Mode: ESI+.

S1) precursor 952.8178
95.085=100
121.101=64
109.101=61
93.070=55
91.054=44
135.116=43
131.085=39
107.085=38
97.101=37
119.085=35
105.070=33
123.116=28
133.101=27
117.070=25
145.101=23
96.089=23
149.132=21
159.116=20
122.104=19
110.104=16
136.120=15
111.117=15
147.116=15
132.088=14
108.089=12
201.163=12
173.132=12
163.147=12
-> Best ion formula, uncertain: C61H108NO6+. RT 4226 s.

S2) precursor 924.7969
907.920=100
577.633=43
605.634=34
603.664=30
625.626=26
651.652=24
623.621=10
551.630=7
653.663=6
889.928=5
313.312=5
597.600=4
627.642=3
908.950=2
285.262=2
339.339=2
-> Best ion formula, uncertain: C59H106NO6+. RT 4234 s.

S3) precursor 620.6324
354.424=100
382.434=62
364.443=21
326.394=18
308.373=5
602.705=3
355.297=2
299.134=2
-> Ion formula C41H82NO2+; adduct and structure open. This scan alone may not settle the call. RT 4237 s.

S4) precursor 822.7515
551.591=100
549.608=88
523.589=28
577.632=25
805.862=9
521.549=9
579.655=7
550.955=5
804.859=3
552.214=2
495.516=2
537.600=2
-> Best ion formula, uncertain: C51H100NO6+. This scan alone may not settle the call. RT 4239 s.

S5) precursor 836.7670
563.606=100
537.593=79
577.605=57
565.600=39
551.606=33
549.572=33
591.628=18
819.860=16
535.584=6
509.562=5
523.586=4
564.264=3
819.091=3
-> Ion formula C52H102NO6+; adduct and structure open. This scan alone may not settle the call. RT 4239 s.

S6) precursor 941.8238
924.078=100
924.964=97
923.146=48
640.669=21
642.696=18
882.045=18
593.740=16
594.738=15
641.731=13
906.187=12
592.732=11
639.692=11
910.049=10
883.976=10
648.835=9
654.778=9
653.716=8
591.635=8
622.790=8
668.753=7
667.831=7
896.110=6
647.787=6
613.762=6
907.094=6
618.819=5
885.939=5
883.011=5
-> Best ion formula, uncertain: C59H109N2O6+. This ion alone may not settle the call. RT 4242 s.

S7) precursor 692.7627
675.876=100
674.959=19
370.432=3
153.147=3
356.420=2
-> Reads as inorganic or metal-containing ion. This scan alone may not settle the call. RT 4254 s.

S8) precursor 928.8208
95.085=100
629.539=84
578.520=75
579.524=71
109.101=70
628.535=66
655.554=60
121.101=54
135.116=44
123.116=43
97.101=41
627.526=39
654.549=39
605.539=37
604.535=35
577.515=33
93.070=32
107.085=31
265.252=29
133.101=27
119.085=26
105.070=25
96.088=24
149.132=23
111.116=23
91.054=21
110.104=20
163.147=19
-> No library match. No formula scored well. Small ions: 163.147 C12H19+, 149.132 C11H17+, 135.116 C10H15+, 133.101 C10H13+, 123.116 C9H15+, 121.101 C9H13+, 119.085 C9H11+, 111.116 C8H15+, 109.101 C8H13+, 107.085 C8H11+, 105.070 C8H9+, 97.101 C7H13+, 95.085 C7H11+, 93.070 C7H9+, 91.054 C7H7+. RT 4254 s.

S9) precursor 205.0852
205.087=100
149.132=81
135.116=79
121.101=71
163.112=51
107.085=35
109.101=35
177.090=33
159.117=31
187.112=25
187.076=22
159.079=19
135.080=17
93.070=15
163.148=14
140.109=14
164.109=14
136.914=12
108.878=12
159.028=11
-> Best ion formula, uncertain: C12H13O3+. This spectrum alone may not be enough to confirm it. RT 4255 s.

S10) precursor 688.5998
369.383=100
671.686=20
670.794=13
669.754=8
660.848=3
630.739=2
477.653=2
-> Best ion formula, uncertain: C47H78NO2+. This scan alone may not settle the call. Much of the strong signal is not assigned to this ion. RT 4262 s.

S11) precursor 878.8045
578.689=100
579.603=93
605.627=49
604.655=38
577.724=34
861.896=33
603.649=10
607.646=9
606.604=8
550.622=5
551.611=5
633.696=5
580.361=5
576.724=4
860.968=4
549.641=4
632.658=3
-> Ion formula C55H106NO6+; adduct and structure open. The selected precursor is its M+2 isotope peak. RT 4264 s.

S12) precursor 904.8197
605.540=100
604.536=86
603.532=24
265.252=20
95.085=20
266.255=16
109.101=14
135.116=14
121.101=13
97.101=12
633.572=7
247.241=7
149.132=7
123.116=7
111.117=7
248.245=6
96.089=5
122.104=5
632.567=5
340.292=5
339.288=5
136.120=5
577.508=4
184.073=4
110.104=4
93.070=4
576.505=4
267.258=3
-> Best ion formula, uncertain: C57H108NO6+. The selected precursor is its M+2 isotope peak. RT 4268 s.

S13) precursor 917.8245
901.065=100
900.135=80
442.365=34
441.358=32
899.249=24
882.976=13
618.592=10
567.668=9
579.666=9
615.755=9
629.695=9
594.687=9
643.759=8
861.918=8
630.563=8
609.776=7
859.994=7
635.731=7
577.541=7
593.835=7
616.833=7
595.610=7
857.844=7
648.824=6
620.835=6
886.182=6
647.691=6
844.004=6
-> Best ion formula, uncertain: C57H109N2O6+. This ion alone may not settle the call. RT 4272 s.

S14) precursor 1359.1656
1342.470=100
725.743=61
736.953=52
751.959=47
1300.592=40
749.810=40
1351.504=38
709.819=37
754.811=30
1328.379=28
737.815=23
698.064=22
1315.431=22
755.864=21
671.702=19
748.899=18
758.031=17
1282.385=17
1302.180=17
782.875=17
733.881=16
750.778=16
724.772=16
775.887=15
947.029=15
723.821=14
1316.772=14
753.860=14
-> Best ion formula, uncertain: C94H152NO4+. This ion alone may not settle the call. Much of the strong signal is not assigned to this ion. RT 4272 s.

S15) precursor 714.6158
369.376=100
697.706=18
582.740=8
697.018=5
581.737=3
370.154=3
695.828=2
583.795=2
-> Best ion formula, uncertain: C49H80NO2+. This scan alone may not settle the call. RT 4278 s.

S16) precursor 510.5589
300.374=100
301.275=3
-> Ion formula C34H72NO+; adduct and structure open. This scan alone may not settle the call. RT 4279 s.

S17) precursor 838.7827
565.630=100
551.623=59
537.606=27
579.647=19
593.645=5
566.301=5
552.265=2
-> Ion formula C52H104NO6+; adduct and structure open. This scan alone may not settle the call. RT 4280 s.

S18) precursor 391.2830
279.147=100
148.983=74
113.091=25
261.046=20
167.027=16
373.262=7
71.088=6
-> Reads as siloxane background ion. This scan alone may not settle the call. RT 4284 s.

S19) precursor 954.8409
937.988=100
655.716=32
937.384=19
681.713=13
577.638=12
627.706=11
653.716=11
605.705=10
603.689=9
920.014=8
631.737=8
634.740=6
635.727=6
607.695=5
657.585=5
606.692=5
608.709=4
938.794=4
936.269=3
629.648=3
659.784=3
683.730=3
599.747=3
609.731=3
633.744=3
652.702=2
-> Best ion formula, uncertain: C61H112NO6+. Much of the strong signal is not assigned to this ion. RT 4285 s.

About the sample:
Organism: Homo sapiens
Mass spectrometer: LTQ Orbitrap Velos
Study design: Lipidomics of primary human lung fibroblasts infected with recombinant MERS coronavirus (icMERS-CoV) or mock-infected, sampled over a 0 to 48 h time course. The design aims to capture host lipid responses to infection.
Method: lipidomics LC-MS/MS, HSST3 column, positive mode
Time: 0 h
Material: primary lung fibroblasts
Treatment: mock infection (control)
Project: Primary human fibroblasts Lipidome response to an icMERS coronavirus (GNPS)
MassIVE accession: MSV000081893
